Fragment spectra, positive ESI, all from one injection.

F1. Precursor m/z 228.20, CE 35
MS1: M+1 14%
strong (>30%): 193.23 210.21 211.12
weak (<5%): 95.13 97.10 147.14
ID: Tentative composition C13H26NO2+. This scan alone may not settle the call. RT = 33.1 min

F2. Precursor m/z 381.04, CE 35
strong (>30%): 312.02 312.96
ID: Likely inorganic or metal-containing ion. This scan alone may not settle the call. RT = 35.0 min

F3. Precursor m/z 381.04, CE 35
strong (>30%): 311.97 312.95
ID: Likely inorganic or metal-containing ion. RT = 34.8 min

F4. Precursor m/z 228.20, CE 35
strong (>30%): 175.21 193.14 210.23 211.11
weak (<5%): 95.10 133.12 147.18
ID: Tentative composition C13H26NO2+. This scan alone may not settle the call. RT = 33.2 min

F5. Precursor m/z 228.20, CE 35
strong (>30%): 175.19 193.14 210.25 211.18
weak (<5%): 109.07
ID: Tentative composition C13H26NO2+. This scan alone may not settle the call. RT = 33.2 min

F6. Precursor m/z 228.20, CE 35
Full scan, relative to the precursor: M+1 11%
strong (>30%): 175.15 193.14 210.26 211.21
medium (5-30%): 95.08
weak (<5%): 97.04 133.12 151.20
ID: Tentative composition C13H26NO2+. This scan alone may not settle the call. RT = 33.2 min

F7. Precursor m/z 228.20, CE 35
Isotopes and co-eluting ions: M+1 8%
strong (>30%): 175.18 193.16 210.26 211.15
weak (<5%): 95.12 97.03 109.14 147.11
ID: Tentative composition C13H26NO2+. This scan alone may not settle the call. RT = 33.1 min

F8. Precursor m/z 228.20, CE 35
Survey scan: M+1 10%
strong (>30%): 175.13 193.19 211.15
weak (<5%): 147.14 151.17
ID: Tentative composition C13H26NO2+. RT = 33.1 min

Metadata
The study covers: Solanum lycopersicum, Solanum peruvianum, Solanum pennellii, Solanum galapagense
MS platform: LTQ-FT (Thermo Fisher Scientific)
This injection: tissue: fruit; organism: Solanum peruvianum; cultivar: LA0372
Study: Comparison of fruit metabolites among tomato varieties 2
